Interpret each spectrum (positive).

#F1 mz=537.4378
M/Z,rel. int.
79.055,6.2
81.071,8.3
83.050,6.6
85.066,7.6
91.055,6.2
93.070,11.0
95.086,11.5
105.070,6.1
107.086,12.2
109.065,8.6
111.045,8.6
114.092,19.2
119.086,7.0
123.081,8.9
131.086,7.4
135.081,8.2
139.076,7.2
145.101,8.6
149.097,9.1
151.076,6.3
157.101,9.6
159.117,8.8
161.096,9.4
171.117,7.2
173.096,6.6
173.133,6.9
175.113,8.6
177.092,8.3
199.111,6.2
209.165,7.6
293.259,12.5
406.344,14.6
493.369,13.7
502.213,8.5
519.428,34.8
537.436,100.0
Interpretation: Formula candidates: C30H57N4O4+, score 0.25. Precursor loses H2O to 519.428. Low-mass fragments fit 173.133 C13H17+, 171.117 C13H15+, 161.096 C11H13O+, 159.117 C12H15+, 149.097 C10H13O+, 135.081 C9H11O+, 131.086 C10H11+, 123.081 C8H11O+, 119.086 C9H11+, 114.092 C6H12NO+, 111.045 C6H7O2+, 109.065 C7H9O+, 107.086 C8H11+, 105.070 C8H9+, 95.086 C7H11+, 93.070 C7H9+, 91.055 C7H7+, 83.050 C5H7O+, 81.071 C6H9+. Often a marker: 91.055 (benzyl or tropylium); isomers are possible. It comes off at 7.6 min.

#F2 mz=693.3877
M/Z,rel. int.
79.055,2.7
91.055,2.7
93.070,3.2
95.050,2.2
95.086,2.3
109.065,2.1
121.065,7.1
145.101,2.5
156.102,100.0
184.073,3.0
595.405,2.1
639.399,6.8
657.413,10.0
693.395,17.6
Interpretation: Precursor loses HCl to 657.413. Low-mass fragments fit 156.102 C8H14NO2+, 121.065 C8H9O+. It comes off at 9.1 min.

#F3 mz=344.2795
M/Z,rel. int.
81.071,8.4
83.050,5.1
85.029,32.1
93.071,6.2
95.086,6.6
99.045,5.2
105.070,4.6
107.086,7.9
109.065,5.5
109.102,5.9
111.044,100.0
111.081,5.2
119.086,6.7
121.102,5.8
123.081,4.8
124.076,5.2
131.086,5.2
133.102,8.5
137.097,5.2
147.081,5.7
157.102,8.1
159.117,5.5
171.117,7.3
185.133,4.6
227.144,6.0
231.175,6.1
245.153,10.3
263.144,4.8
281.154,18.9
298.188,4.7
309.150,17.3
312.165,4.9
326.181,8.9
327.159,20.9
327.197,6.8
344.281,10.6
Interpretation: Ion formula probably C19H38NO4+. Estimated probability 0.82. It comes off at 9.4 min.
Assigned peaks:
  81.071 = C6H9+
  83.050 = C5H7O+
  85.029 = C4H5O2+
  93.071 = C7H9+
  95.086 = C7H11+
  99.045 = C5H7O2+
  105.070 = C8H9+
  107.086 = C8H11+
  109.065 = C7H9O+
  109.102 = C8H13+
  111.044 = C6H7O2+
  111.081 = C7H11O+
  119.086 = C9H11+
  121.102 = C9H13+
  123.081 = C8H11O+
  124.076 = C7H10NO+
  131.086 = C10H11+
  137.097 = C9H13O+
  147.081 = C10H11O+ (C9H27NO3 lost)
  159.117 = C12H15+ (C7H23NO4 lost)
  171.117 = C13H15+ (C6H23NO4 lost)
  185.133 = C14H17+ (C5H21NO4 lost)
  231.175 = C16H23O+ (C3H15NO3 lost)
  344.281 = C19H38NO4+ (precursor)

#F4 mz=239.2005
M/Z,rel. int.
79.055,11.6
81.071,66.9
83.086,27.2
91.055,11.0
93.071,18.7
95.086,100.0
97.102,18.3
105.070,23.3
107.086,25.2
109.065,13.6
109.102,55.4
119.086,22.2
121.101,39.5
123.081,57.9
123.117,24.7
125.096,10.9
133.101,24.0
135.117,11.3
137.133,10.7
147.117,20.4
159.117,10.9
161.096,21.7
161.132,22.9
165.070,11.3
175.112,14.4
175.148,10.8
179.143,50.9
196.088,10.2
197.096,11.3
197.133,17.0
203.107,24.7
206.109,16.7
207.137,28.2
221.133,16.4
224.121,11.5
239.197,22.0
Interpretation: Likely formula C15H26O2 ([M+H]+, ion C15H27O2+). Estimated probability 0.74. It comes off at 10.0 min.
Assigned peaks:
  79.055 = C6H7+ (C9H20O2 lost)
  81.071 = C6H9+ (C9H18O2 lost)
  83.086 = C6H11+ (C9H16O2 lost)
  91.055 = C7H7+ (C8H20O2 lost)
  93.071 = C7H9+ (C8H18O2 lost)
  95.086 = C7H11+ (C8H16O2 lost)
  97.102 = C7H13+ (C8H14O2 lost)
  105.070 = C8H9+ (C7H18O2 lost)
  107.086 = C8H11+ (C7H16O2 lost)
  109.065 = C7H9O+ (C8H18O lost)
  109.102 = C8H13+ (C7H14O2 lost)
  119.086 = C9H11+ (C6H16O2 lost)
  121.101 = C9H13+ (C6H14O2 lost)
  123.081 = C8H11O+ (C7H16O lost)
  123.117 = C9H15+ (C6H12O2 lost)
  125.096 = C8H13O+ (C7H14O lost)
  135.117 = C10H15+ (C5H12O2 lost)
  137.133 = C10H17+ (C5H10O2 lost)
  159.117 = C12H15+ (C3H12O2 lost)
  161.132 = C12H17+ (C3H10O2 lost)
  175.148 = C13H19+ (C2H8O2 lost)
  179.143 = C12H19O+ (C3H8O lost)

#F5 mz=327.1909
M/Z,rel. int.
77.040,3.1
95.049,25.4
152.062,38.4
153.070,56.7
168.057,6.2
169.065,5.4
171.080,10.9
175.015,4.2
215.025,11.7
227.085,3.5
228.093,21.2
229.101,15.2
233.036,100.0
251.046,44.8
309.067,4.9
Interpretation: Low-mass fragments fit 95.049 C6H7O+. It comes off at 10.2 min.

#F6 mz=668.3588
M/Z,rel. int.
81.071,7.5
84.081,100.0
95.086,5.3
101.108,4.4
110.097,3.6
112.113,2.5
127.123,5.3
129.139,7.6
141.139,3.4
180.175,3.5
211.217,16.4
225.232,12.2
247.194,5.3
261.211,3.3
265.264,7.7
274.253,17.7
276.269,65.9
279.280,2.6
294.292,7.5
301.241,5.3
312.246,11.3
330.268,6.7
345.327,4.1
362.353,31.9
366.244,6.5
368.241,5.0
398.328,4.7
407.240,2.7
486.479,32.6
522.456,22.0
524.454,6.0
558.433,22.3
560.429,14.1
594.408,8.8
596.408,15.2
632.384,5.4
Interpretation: Low-mass fragments fit 129.139 C7H17N2+, 127.123 C7H15N2+, 84.081 C5H10N+, 81.071 C6H9+. Often a marker: 84.081 (lysine or pipecolate immonium); isomers are possible. It comes off at 13.1 min.

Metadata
Source given for the study: environmental samples
Instrument: Q Exactive
Preparation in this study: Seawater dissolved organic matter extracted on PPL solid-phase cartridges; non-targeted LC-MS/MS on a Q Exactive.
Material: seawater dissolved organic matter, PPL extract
Extract: PPL solid-phase extraction
Setting: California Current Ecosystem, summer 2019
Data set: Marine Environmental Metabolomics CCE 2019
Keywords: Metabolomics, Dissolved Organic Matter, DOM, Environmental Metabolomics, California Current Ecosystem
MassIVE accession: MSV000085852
